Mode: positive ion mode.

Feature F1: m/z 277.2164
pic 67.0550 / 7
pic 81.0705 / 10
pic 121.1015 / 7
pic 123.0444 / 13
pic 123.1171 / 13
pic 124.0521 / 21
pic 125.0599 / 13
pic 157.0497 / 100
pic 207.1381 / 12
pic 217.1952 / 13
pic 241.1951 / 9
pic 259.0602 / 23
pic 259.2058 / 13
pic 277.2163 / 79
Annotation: The ion is C18H29O2+. May be an in-source fragment. Retention 47.0 min.

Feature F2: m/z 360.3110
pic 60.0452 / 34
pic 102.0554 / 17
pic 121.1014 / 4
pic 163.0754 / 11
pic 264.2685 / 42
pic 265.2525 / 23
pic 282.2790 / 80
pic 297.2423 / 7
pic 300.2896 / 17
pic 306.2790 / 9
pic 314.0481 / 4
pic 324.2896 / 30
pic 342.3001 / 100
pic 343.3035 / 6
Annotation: Lipid Cer 20:0;O3 (C20H41NO4, [M+H]+); chains and positions are not fixed. Retention 47.0 min.

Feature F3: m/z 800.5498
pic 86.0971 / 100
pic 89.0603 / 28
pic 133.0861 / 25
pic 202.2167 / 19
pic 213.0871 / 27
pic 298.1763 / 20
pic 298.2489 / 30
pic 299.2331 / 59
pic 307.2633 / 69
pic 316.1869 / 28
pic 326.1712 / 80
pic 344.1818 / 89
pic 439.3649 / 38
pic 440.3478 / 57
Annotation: By mass alone: 133.0861 C6H13O3+, 89.0603 C4H9O2+, 86.0971 C5H12N+. Retention 47.2 min.

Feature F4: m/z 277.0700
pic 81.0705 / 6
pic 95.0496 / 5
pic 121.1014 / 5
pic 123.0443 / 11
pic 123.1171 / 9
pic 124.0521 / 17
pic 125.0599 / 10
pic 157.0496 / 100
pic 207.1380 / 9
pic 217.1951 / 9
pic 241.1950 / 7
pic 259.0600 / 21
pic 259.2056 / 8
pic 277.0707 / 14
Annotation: Losses from the precursor: H2O to 259.0600. Candidate ion formulas, none certain: C14H13O6+, score 0.89. If right, neutral C14H12O6, [M+H]+. If C14H13O6+: peaks explained: 259.0600 C14H11O5+, 157.0496 C7H9O4+, 125.0599 C7H9O2+, 123.0443 C7H7O2+, 95.0496 C6H7O+, 81.0705 C6H9+. Retention 47.3 min.

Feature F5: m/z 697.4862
pic 114.1281 / 100 C7H16N+
pic 184.2061 / 12 C12H26N+
pic 202.2167 / 19 C12H28NO+
pic 256.1656 / 9 C12H22N3O3+
pic 282.2063 / 8
pic 297.2426 / 8 C18H33O3+
pic 298.2488 / 25
pic 299.2330 / 65 C16H31N2O3+
pic 311.2581 / 9
pic 316.2597 / 12 C16H34N3O3+
pic 440.3481 / 16 C22H44N6O3+•
pic 679.4754 / 19 C35H63N6O7+ (H2O lost)
pic 680.4592 / 57 C35H62N5O8+ (NH3 lost)
pic 681.4621 / 8
Annotation: Best ion formula, uncertain: C35H65N6O8+. Retention 47.3 min.

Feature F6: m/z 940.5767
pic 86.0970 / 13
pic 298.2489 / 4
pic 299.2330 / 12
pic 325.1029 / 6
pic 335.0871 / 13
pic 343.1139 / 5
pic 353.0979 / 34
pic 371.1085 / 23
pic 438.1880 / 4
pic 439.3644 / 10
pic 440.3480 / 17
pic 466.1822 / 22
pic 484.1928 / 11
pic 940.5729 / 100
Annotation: By mass alone: 86.0970 C5H12N+. Retention 47.3 min.

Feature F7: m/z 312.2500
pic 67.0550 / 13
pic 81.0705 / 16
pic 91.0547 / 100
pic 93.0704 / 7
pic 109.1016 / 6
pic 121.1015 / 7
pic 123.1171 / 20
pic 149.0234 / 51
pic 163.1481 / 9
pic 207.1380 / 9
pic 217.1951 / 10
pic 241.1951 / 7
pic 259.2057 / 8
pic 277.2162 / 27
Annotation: By mass alone: 109.1016 C8H13+, 93.0704 C7H9+, 91.0547 C7H7+, 81.0705 C6H9+, 67.0550 C5H7+. Retention 47.4 min.

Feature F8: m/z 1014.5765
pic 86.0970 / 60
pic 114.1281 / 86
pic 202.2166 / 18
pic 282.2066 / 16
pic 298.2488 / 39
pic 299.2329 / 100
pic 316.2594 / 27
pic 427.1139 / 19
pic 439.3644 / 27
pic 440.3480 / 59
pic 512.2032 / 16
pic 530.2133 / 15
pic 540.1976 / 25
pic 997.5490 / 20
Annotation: By mass alone: 114.1281 C7H16N+, 86.0970 C5H12N+. Retention 47.5 min.

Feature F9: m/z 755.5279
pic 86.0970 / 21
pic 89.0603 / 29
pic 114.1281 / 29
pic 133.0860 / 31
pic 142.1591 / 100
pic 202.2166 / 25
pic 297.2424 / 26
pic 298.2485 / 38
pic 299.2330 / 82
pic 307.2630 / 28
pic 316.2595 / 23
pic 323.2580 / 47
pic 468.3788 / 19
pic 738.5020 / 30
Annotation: Losses from the precursor: NH3 to 738.5020. By mass alone: 142.1591 C9H20N+, 133.0860 C6H13O3+, 114.1281 C7H16N+, 89.0603 C4H9O2+, 86.0970 C5H12N+. Retention 47.5 min.

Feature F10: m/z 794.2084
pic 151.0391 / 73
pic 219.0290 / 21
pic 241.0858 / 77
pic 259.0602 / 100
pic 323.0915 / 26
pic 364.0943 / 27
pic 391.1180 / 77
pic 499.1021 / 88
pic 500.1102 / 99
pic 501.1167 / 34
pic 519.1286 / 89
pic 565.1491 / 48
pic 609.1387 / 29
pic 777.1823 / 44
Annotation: Losses from the precursor: NH3 to 777.1823. Retention 47.5 min.

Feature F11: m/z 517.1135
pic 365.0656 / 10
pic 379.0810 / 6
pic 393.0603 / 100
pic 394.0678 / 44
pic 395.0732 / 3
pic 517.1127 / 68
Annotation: Ion C28H21O10+, likely [M+H]+ of C28H20O10; structure open. Retention 47.6 min.

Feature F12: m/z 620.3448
pic 72.0815 / 40 C4H10N+
pic 136.0757 / 15 C8H10NO+
pic 174.0549 / 13 C10H8NO2+
pic 199.1441 / 21 C10H19N2O2+
pic 235.1440 / 52
pic 242.1174 / 13
pic 263.1389 / 100 C12H17N5O2+•
pic 290.1497 / 34
pic 321.2422 / 21 C18H31N3O2+•
pic 332.1602 / 23
pic 354.1446 / 11
pic 360.1552 / 12
pic 362.2072 / 20
pic 453.2131 / 18 C24H29N4O5+
Annotation: Ion C34H46N5O6+, likely [M+H]+ of C34H45N5O6; structure open. Likely class: Carboxylic acids and derivatives. Retention 47.6 min.
Possible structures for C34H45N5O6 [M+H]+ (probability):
  C=CC(C)(C)Nc1ccccc1C(=O)CC1NC(=O)C(C(C)C)NC(=O)C(C(C)C)NC(=O)C(Cc2ccc(O)cc2)NC1=O (in silico) 12%
  other 88%

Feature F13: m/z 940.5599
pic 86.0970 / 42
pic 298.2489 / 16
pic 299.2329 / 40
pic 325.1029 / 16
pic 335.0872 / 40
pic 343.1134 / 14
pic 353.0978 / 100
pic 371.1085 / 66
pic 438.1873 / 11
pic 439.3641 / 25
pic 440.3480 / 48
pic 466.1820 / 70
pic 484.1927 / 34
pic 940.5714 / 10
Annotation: By mass alone: 86.0970 C5H12N+. Retention 47.6 min.

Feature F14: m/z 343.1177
pic 105.0339 / 23 C7H5O+
pic 163.0753 / 100 C10H11O2+
pic 255.1016 / 4
pic 282.0886 / 9
pic 283.0964 / 6 C17H15O4+ (C2H4O2 lost)
pic 297.1121 / 3
pic 301.1410 / 5
pic 311.0912 / 9
pic 314.1148 / 3
pic 315.1226 / 7
pic 325.1069 / 43
pic 325.2158 / 3
pic 328.0941 / 4
pic 343.1175 / 18 C19H19O6+ (precursor)
Annotation: Tentatively 12a-HYDROXY-5-DEOXYDEHYDROMUNDUSERONE, COc1ccc2c(c1)OC1(O)COc3cc(OC)c(OC)cc3C1=C2 (C19H18O6, [M+H]+). Retention 47.6 min.
Possible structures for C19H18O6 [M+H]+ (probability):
  12a-HYDROXY-5-DEOXYDEHYDROMUNDUSERONE, COc1ccc2c(c1)OC1(O)COc3cc(OC)c(OC)cc3C1=C2 50%
  other 50%

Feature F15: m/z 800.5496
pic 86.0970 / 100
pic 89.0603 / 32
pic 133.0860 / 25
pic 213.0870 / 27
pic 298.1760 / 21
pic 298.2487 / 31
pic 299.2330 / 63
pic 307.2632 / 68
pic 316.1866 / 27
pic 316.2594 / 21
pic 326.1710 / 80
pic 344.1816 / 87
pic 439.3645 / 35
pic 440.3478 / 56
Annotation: By mass alone: 133.0860 C6H13O3+, 89.0603 C4H9O2+, 86.0970 C5H12N+. Retention 47.7 min.

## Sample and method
Species: Aspergillus nidulans
Acquired on: Q Exactive
Study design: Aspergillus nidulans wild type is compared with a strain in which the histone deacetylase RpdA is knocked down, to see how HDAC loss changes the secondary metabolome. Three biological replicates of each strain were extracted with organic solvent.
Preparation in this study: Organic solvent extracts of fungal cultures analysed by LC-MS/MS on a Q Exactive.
Genotype: rpdA knockdown
Strain: FGSC A4
Extract: organic solvent extract
Project: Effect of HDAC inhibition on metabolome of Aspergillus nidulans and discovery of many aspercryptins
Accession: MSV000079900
